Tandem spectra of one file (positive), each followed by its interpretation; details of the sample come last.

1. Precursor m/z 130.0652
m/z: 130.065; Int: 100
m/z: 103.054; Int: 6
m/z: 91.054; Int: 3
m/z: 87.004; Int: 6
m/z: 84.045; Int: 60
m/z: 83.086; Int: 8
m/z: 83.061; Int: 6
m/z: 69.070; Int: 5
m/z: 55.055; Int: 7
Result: Mass differences fit HCN to 103.054. Tentative composition C9H8N+. Possibly formed in the source. tR 139 s.

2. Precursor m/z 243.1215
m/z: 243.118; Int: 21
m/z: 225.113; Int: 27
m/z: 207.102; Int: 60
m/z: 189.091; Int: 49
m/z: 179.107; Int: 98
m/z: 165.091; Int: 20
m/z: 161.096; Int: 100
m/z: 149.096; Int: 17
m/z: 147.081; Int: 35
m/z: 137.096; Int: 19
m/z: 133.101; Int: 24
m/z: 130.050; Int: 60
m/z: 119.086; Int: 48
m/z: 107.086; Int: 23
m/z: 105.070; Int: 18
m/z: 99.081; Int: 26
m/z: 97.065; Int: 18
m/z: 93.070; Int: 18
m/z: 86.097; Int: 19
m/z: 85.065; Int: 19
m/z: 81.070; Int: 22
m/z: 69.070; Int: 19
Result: Fragments with one fitting formula: 137.096 C9H13O+, 133.101 C10H13+, 119.086 C9H11+, 107.086 C8H11+, 99.081 C6H11O+, 85.065 C5H9O+, 81.070 C6H9+, 69.070 C5H9+. No formula scored well. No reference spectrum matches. tR 137 s.

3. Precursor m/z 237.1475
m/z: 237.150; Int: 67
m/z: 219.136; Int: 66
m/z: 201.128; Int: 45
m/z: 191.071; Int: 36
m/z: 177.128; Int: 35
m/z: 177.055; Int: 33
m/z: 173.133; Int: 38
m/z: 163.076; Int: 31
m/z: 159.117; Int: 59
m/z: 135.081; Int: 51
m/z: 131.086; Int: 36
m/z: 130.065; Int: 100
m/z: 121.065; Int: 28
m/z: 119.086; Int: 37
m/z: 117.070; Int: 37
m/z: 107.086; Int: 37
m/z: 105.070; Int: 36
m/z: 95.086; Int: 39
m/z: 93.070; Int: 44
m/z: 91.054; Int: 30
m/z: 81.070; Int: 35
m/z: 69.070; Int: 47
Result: Mass differences fit H2O to 219.136, C2H4O2 to 177.128. Fragments with one fitting formula: 173.133 C13H17+, 159.117 C12H15+, 135.081 C9H11O+, 119.086 C9H11+, 107.086 C8H11+, 95.086 C7H11+, 93.070 C7H9+, 69.070 C5H9+. No formula scored well. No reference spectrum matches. tR 134 s.

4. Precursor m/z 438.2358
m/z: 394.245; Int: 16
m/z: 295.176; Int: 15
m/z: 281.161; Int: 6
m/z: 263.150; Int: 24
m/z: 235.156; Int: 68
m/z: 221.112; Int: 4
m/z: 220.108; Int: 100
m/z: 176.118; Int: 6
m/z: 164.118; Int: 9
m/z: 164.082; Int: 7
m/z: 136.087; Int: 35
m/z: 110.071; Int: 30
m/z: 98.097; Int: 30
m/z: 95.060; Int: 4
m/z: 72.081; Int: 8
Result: Mass differences fit CO2 to 394.245, C8H13NO5 to 235.156. Fragments with one fitting formula: 164.118 C9H14N3+, 136.087 C7H10N3+, 110.071 C5H8N3+, 98.097 C6H12N+, 72.081 C4H10N+. Often a marker: 110.071 (histidine immonium); isomers are possible. Ranked ion formulas (unconfirmed): C20H32N5O6+ (score 0.09, explains 97%). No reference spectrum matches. tR 130 s.

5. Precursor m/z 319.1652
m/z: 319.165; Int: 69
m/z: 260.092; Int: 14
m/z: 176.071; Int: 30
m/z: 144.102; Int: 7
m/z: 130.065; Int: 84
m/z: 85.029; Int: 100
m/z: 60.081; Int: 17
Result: Mass differences fit C3H9N to 260.092. Fragment formulas: 176.071 C10H10NO2+, 130.065 C9H8N+, 85.029 C4H5O2+, 60.081 C3H10N+. [M+H]+ of C17H22N2O4, probably C[N+](C)(C)CC(CC(=O)[O-])OC(=O)Cc1c[nH]c2ccccc12. Estimated probability 0.72. tR 137 s.
Structure candidates for C17H22N2O4 [M+H]+, most likely first: C[N+](C)(C)CC(CC(=O)[O-])OC(=O)Cc1c[nH]c2ccccc12 (0.72); something else (0.28)

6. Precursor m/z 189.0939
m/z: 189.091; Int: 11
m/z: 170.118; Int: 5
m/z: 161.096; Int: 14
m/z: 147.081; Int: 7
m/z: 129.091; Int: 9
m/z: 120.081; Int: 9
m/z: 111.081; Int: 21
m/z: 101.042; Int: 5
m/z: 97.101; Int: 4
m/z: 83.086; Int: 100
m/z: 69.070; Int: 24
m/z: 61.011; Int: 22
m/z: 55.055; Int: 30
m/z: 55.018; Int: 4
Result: Fragments: 161.096 C11H13O+, 147.081 C10H11O+, 69.070 C5H9+, 55.055 C4H7+, 55.018 C3H3O+. C12H13O2+; most likely C12H12O2 as [M+H]+. No structure assigned. tR 139 s.

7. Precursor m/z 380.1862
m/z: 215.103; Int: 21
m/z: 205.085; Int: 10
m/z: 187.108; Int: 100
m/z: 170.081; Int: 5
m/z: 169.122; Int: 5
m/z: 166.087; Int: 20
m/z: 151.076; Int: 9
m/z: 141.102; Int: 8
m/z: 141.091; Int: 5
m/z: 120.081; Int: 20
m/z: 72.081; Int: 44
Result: Fragments with one fitting formula: 141.102 C7H13N2O+, 141.091 C8H13O2+, 120.081 C8H10N+, 72.081 C4H10N+. Often a marker: 120.081 (phenylalanine immonium); isomers are possible. No formula scored well. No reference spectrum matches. tR 134 s.

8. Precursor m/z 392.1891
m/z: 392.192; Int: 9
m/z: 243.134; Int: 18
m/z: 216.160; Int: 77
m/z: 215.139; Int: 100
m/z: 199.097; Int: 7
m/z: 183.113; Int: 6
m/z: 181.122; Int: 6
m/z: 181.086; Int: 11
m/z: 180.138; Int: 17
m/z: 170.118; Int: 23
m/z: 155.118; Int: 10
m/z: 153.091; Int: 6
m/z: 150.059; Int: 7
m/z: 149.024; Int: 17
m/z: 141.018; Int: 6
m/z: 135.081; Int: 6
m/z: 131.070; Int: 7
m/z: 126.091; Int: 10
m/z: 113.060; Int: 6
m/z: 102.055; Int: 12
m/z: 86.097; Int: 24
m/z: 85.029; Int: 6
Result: Fragments with one fitting formula: 155.118 C8H15N2O+, 135.081 C9H11O+, 131.070 C6H11O3+, 126.091 C7H12NO+, 113.060 C6H9O2+, 102.055 C4H8NO2+, 86.097 C5H12N+, 85.029 C4H5O2+. Often a marker: 86.097 (leucine or isoleucine immonium); isomers are possible. No formula scored well. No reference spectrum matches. tR 129 s.

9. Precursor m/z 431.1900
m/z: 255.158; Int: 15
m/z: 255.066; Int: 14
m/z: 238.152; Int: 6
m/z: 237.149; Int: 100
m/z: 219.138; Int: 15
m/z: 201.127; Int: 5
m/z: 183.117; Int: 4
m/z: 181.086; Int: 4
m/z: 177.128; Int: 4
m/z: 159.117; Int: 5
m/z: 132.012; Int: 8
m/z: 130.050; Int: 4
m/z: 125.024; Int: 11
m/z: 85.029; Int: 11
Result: Mass differences fit C6H8O6 to 255.158. Peaks explained: 255.158 C14H23O4+, 237.149 C14H21O3+. C20H31O10+; most likely C20H30O10 as [M+H]+. No structure assigned. Estimated probability 0.86. tR 134 s.

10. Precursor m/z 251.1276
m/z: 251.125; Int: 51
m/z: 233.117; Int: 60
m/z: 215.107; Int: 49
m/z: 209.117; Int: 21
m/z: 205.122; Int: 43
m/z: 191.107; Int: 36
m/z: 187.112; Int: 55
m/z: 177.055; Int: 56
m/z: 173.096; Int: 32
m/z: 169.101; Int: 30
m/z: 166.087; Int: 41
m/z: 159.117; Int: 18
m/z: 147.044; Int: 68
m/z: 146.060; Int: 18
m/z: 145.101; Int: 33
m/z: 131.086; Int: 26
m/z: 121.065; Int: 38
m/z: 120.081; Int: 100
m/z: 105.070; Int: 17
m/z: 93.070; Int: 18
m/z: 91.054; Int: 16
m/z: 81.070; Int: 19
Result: Mass differences fit H2O to 233.117, 2 H2O to 215.107, CH2O2 to 205.122, CH2O2 + H2O to 187.112. Fragments with one fitting formula: 159.117 C12H15+, 145.101 C11H13+, 131.086 C10H11+, 121.065 C8H9O+, 120.081 C8H10N+, 105.070 C8H9+, 93.070 C7H9+, 81.070 C6H9+. Often a marker: 120.081 (phenylalanine immonium); isomers are possible. No formula scored well. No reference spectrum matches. tR 133 s.

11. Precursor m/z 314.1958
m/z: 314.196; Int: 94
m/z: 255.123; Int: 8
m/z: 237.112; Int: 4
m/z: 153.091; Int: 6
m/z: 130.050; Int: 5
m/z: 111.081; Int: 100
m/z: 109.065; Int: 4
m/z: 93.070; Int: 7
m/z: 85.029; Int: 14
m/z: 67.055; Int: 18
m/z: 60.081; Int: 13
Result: Tentative composition C16H28NO5+. This scan alone may not settle the call. Estimated probability 0.72. tR 135 s.

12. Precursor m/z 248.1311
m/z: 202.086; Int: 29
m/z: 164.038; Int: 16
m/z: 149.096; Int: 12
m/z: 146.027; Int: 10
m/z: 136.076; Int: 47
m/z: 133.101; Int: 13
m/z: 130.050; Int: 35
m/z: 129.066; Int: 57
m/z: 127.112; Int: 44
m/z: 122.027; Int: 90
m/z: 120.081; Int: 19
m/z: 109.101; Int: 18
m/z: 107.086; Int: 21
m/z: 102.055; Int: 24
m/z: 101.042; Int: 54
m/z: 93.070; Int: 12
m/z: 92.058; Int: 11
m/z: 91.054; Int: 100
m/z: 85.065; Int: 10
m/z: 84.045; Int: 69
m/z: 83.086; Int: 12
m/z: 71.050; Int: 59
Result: Fragment formulas: 122.027 C3H8NO2S+, 91.054 C7H7+. C11H22NO3S+; most likely C11H21NO3S as [M+H]+. No structure assigned. Class: Carboxylic acids and derivatives. Estimated probability 0.89. tR 140 s.

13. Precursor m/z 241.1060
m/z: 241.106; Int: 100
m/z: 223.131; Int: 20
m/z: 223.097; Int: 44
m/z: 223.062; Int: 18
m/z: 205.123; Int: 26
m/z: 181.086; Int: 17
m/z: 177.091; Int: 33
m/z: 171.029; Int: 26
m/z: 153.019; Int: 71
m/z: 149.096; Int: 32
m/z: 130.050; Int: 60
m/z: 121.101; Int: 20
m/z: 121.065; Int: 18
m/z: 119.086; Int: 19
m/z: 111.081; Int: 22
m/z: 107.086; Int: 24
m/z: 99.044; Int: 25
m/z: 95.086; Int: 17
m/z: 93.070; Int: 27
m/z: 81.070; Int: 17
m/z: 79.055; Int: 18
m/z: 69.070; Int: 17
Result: Mass differences fit C2H4O2 to 181.086. Tentative composition C10H18NaO5+. Another ion of the same compound would help confirm this. Estimated probability 0.73. tR 139 s.

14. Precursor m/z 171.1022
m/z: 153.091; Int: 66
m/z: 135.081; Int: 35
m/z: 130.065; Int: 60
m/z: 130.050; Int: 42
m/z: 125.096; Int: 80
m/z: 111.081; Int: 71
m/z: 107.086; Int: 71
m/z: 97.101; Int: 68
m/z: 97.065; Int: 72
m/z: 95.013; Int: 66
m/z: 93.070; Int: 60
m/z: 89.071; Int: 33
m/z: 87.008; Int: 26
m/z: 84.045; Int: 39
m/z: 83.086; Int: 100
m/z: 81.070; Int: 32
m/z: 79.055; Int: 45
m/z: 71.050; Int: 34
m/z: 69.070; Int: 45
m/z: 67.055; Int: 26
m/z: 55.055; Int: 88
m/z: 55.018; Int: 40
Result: Mass differences fit CH2O2 to 125.096, C2H4O2 to 111.081, CH2O2 + H2O to 107.086, C2H2O3 to 97.101. Fragments with one fitting formula: 125.096 C8H13O+, 111.081 C7H11O+, 107.086 C8H11+, 97.101 C7H13+, 97.065 C6H9O+, 93.070 C7H9+, 83.086 C6H11+, 55.055 C4H7+. No formula scored well. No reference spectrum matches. tR 138 s.

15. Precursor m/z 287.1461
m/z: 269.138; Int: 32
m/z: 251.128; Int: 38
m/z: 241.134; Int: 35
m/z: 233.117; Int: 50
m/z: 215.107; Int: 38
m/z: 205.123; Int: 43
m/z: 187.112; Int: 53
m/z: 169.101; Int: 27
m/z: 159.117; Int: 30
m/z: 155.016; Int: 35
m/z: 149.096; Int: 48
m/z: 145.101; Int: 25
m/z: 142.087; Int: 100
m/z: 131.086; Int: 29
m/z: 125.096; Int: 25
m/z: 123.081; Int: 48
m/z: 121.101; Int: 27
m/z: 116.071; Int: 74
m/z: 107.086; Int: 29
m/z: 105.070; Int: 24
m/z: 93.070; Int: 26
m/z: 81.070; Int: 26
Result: Fragments with one fitting formula: 169.101 C13H13+, 159.117 C12H15+, 149.096 C10H13O+, 131.086 C10H11+, 123.081 C8H11O+, 121.101 C9H13+, 107.086 C8H11+, 81.070 C6H9+. No formula scored well. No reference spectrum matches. tR 136 s.

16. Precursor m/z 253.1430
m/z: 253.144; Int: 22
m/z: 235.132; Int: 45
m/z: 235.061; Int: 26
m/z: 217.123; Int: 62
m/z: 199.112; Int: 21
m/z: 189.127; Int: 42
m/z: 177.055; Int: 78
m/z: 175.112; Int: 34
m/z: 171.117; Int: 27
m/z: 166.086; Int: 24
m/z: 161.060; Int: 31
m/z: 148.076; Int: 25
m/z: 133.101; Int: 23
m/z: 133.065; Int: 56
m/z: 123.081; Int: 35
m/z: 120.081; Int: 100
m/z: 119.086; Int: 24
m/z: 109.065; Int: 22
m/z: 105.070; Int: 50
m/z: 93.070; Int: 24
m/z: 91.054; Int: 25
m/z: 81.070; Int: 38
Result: Mass differences fit H2O to 235.132, 2 H2O to 217.123, 3 H2O to 199.112, CH2O2 + H2O to 189.127. Fragments with one fitting formula: 133.101 C10H13+, 123.081 C8H11O+, 120.081 C8H10N+, 119.086 C9H11+, 105.070 C8H9+, 93.070 C7H9+, 91.054 C7H7+, 81.070 C6H9+. Often a marker: 120.081 (phenylalanine immonium), 91.054 (benzyl or tropylium); isomers are possible. No formula scored well. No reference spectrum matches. tR 132 s.

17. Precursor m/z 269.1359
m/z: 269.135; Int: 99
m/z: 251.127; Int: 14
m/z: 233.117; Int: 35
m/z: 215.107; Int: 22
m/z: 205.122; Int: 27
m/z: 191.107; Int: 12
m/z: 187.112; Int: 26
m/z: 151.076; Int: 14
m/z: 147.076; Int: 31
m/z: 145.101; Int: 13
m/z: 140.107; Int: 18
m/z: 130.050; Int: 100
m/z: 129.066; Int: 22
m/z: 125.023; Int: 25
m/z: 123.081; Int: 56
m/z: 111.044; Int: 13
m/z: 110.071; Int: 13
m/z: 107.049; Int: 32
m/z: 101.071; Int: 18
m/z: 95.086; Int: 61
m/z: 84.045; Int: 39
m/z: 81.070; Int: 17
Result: Tentative composition C12H22NaO5+. Another ion of the same compound would help confirm this. tR 133 s.

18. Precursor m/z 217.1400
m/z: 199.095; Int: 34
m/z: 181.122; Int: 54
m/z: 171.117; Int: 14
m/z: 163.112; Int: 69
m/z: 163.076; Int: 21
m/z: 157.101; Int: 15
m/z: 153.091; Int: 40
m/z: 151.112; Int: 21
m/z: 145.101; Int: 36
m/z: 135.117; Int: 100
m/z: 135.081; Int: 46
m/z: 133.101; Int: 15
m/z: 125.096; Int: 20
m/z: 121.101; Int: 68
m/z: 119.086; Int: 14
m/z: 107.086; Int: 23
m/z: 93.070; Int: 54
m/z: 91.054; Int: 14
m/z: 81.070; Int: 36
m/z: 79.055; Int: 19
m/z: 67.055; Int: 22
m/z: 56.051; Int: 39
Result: No formula scored well. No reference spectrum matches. tR 140 s.

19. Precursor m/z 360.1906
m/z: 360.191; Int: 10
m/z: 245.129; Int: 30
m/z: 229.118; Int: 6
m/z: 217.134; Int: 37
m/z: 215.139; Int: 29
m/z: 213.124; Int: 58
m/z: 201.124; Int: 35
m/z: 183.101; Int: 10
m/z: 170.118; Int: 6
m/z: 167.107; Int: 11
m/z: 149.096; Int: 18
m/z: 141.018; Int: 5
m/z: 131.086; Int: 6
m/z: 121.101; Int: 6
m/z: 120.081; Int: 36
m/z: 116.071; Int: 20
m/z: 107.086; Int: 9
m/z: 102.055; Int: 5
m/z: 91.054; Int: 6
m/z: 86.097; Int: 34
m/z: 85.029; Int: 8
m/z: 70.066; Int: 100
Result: Peaks explained: 217.134 C13H17N2O+, 213.124 C10H17N2O3+, 120.081 C8H10N+, 70.066 C4H8N+. [M+H]+ of C19H25N3O4; probably Phe-Pro-Pro, NC(Cc1ccccc1)C(=O)N1CCCC1C(=O)N1CCCC1C(=O)O or a near isomer. Estimated probability 0.74. tR 134 s.
Structure candidates for C19H25N3O4 [M+H]+, most likely first: Phe-Pro-Pro, NC(Cc1ccccc1)C(=O)N1CCCC1C(=O)N1CCCC1C(=O)O (0.74); something else (0.26)

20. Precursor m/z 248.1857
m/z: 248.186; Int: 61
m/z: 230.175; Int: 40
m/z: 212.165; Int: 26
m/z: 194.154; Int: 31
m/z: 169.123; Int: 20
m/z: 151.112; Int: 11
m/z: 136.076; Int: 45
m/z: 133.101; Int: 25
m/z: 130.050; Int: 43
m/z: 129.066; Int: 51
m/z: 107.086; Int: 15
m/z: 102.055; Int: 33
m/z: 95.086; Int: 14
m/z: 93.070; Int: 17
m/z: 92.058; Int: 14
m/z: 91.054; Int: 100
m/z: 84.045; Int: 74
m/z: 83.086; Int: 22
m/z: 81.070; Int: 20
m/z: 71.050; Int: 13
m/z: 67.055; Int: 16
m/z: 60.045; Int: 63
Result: Mass differences fit H2O to 230.175, 2 H2O to 212.165, 3 H2O to 194.154. Main product ions: 91.054 C7H7+, 84.045 C4H6NO+. A weak lead: SPB 12:1;O4, C12H25NO4, [M+H]+. Estimated probability 0.55. tR 128 s.

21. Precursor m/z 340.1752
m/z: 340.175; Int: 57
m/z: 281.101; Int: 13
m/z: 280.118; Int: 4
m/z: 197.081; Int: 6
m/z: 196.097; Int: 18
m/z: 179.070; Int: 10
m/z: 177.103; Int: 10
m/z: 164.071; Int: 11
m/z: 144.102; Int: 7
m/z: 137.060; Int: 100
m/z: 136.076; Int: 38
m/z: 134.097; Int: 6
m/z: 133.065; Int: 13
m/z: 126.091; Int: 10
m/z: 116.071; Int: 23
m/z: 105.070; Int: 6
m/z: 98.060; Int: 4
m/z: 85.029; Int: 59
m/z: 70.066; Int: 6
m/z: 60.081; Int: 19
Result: Mass differences fit C3H9N to 281.101. Assigned ions: 137.060 C8H9O2+, 136.076 C8H10NO+, 85.029 C4H5O2+. C17H26NO6+; most likely C17H25NO6 as [M+H]+. No structure assigned. Class: Fatty Acyls. Estimated probability 0.83. tR 137 s.

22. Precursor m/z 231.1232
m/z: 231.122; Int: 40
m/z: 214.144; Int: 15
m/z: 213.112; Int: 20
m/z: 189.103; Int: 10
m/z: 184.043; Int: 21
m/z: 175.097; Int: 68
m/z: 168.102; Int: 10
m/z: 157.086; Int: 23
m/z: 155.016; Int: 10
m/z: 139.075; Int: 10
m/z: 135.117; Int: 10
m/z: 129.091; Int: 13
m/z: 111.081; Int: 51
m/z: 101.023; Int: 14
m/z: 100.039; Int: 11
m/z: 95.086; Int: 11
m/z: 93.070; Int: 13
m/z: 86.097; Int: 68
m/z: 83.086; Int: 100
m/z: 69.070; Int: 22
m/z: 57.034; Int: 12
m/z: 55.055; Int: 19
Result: Mass differences fit H2O to 213.112, C6H10O5 to 69.070. Fragments with one fitting formula: 157.086 C8H13O3+, 111.081 C7H11O+, 101.023 C4H5O3+, 93.070 C7H9+, 86.097 C5H12N+, 83.086 C6H11+, 69.070 C5H9+, 55.055 C4H7+. Often a marker: 86.097 (leucine or isoleucine immonium); isomers are possible. No formula scored well. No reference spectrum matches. tR 128 s.

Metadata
Organism or sample type: Homo sapiens
MS platform: Q Exactive
Preparation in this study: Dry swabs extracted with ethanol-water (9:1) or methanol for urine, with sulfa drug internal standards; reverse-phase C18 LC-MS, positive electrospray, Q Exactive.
Sample: clinical group: healthy; material: urine; method: C18 positive ESI, Q Exactive; extract: methanol
Dataset: Amerindians UrbanizationGradient
Repository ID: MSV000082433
